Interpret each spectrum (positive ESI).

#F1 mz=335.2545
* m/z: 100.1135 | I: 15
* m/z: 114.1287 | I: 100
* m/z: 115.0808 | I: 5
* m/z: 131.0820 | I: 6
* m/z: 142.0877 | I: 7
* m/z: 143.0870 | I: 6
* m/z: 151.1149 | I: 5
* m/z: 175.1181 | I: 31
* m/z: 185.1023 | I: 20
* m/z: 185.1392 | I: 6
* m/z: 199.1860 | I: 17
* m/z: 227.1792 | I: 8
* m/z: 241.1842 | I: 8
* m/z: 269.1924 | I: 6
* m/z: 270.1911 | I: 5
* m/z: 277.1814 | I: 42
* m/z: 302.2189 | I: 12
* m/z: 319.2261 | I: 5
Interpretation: Small ions: 131.0820 C5H11N2O2+, 114.1287 C7H16N+. Elutes at 3.4 min.

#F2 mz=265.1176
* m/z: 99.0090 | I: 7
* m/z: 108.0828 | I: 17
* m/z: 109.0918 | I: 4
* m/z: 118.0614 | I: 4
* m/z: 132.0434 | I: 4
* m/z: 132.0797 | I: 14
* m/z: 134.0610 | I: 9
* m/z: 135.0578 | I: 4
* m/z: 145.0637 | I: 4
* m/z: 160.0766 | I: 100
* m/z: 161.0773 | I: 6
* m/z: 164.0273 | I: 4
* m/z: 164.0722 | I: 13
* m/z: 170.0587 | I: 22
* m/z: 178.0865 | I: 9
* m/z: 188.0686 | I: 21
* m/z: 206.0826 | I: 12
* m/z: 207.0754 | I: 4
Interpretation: Likely formula C13H16N2O4 ([M+H]+, ion C13H17N2O4+). A better scan would help confirm this. Confidence 0.78. Elutes at 3.5 min.
Possible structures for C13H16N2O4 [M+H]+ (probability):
CNc1ccccc1C(=O)CC(NC(C)=O)C(=O)O (in silico) (10%)
N-gamma-Acetyl-N-2-formyl-5-methoxykynurenamine, COc1ccc(NC=O)c(C(=O)CCNC(C)=O)c1 (3%)
not listed (87%)
Fragment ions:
206.0826 C11H12NO3+ loss of C2H5NO
178.0865 C10H12NO2+ loss of C3H5NO2
160.0766 C10H10NO+ loss of C3H7NO3
134.0610 C8H8NO+ loss of C5H9NO3

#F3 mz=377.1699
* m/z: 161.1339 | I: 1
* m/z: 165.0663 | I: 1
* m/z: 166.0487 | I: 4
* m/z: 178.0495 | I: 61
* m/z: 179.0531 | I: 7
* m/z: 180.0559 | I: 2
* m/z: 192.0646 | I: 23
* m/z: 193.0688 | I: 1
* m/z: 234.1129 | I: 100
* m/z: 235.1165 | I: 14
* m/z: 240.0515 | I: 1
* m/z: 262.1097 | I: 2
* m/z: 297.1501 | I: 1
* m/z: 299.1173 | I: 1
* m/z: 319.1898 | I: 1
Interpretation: Likely formula C19H24N2O6 ([M+H]+, ion C19H25N2O6+). Confidence 0.84. Elutes at 3.5 min.
Possible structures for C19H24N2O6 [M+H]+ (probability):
CC(C)CC(C(=O)N1CCCC1C(=O)O)N1Cc2c(O)cc(O)cc2C1=O (in silico) (18%)
not listed (82%)
Fragment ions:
234.1129 C13H16NO3+ loss of C6H9NO3
178.0495 C9H8NO3+ loss of C10H17NO3

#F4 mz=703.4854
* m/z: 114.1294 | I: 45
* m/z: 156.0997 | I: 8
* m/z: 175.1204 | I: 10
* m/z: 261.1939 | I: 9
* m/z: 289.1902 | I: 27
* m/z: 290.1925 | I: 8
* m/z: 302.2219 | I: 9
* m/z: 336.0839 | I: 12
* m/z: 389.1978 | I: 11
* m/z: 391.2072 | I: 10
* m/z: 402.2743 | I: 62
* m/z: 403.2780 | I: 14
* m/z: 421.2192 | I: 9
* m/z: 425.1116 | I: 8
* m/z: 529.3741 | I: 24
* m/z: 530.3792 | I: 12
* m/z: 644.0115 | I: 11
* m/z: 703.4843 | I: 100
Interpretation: Tentative composition C36H63N8O6+. Confidence 0.61. Elutes at 3.6 min.
Possible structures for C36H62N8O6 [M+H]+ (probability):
CCC(C)C(C(=O)NC(CCCN=C(N)N)C(=O)O)N(C)C(=O)C(CC(C)C)NC(=O)C(Cc1ccccc1)NC(=O)C(CC(C)C)N(C)C (38%)
not listed (62%)
Fragment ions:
703.4843 precursor
421.2192 C19H29N6O5+
391.2072 C13H27N8O6+
389.1978 C22H29O6+
336.0839 C15H10N7O3+

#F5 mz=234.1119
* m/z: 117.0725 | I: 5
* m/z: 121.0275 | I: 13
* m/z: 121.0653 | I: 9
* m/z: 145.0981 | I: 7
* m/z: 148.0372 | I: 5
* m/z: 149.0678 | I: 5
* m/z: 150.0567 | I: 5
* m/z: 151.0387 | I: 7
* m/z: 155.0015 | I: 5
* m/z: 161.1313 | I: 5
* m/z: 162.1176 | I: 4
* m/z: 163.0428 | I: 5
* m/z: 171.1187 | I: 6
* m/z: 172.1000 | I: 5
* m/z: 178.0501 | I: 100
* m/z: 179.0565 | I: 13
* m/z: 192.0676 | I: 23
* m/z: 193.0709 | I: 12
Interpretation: Likely formula C13H15NO3 ([M+H]+, ion C13H16NO3+). Confidence 0.79. Elutes at 3.6 min.
Fragment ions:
178.0501 C9H8NO3+ loss of C4H8
151.0387 C8H7O3+ loss of C5H9N
121.0653 C8H9O+ loss of C5H7NO2

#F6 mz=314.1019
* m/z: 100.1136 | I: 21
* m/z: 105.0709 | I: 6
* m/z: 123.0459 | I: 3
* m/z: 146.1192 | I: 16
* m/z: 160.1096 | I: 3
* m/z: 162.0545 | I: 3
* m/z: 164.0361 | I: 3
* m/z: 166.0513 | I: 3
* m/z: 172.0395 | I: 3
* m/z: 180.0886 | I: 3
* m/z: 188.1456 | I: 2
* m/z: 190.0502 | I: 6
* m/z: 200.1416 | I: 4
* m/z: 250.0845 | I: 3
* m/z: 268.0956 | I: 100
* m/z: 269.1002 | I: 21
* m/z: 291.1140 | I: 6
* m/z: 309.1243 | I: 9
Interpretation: Tentative composition C17H16NO5+. A better scan would help confirm this. Elutes at 3.6 min.

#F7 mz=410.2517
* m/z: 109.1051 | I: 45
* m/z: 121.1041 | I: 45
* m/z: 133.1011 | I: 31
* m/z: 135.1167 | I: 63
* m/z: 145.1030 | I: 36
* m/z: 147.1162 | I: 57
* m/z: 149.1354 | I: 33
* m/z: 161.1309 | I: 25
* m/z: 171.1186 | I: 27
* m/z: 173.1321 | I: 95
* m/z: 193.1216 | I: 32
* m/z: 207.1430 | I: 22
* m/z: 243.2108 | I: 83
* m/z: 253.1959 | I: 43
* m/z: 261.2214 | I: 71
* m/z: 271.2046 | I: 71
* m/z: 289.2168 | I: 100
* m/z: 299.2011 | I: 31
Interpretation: Tentative composition C22H36NO6+. Confidence 0.77. Elutes at 3.7 min.
Fragment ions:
299.2011 C20H27O2+ loss of C2H9NO4
289.2168 C19H29O2+ loss of C3H7NO4
261.2214 C18H29O+ loss of C4H7NO5
253.1959 C19H25+ loss of C3H11NO6
243.2108 C18H27+ loss of C4H9NO6
173.1321 C13H17+
147.1162 C11H15+
135.1167 C10H15+
133.1011 C10H13+

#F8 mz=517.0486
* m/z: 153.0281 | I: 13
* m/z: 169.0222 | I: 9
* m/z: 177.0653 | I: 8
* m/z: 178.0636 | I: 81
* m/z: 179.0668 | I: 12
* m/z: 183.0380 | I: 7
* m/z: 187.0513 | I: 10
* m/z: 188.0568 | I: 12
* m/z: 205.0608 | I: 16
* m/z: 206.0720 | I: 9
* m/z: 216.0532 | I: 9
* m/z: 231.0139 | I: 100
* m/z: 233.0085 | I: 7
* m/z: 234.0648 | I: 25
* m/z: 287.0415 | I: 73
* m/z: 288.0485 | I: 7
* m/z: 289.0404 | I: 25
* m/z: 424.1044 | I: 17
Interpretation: Likely formula C20H21ClN2O8S2 ([M+H]+, ion C20H22ClN2O8S2+). Likely class: Phenols. Confidence 0.81. Elutes at 3.7 min.
Possible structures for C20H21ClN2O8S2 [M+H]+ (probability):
COc1ccc(C2SSC34CC5(O)C(Cl)C=CC(O)C5ON3C(=O)C2NC4=O)c(O)c1OC (41%)
COc1cc(C2SSC34CC5(O)C(Cl)C=CC(O)C5ON3C(=O)C2NC4=O)cc(O)c1OC (7%)
COc1cc(OC)c(O)c(C2SSC34CC5(O)C(Cl)C=CC(O)C5ON3C(=O)C2NC4=O)c1 (6%)
not listed (46%)
Fragment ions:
424.1044 C19H21ClN2O7+•
205.0608 C10H9N2O3+
187.0513 C10H7N2O2+
178.0636 C7H13ClNO2+
177.0653 C9H9N2O2+

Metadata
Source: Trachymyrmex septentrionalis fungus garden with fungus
MS platform: maXis
Study design: Fungus gardens of the ant Trachymyrmex septentrionalis colonized with the fungal strain JKS1884 were deconstructed into many sub-samples and extracted for metabolomics. The design maps chemistry across fungus garden pieces, with ants, blanks and standards as controls.
This injection: strain: JKS1884; extract: dichloromethane-methanol 2:1; method: C18 reverse phase, ESI positive, maXis Q-TOF; material: fungus garden
Study: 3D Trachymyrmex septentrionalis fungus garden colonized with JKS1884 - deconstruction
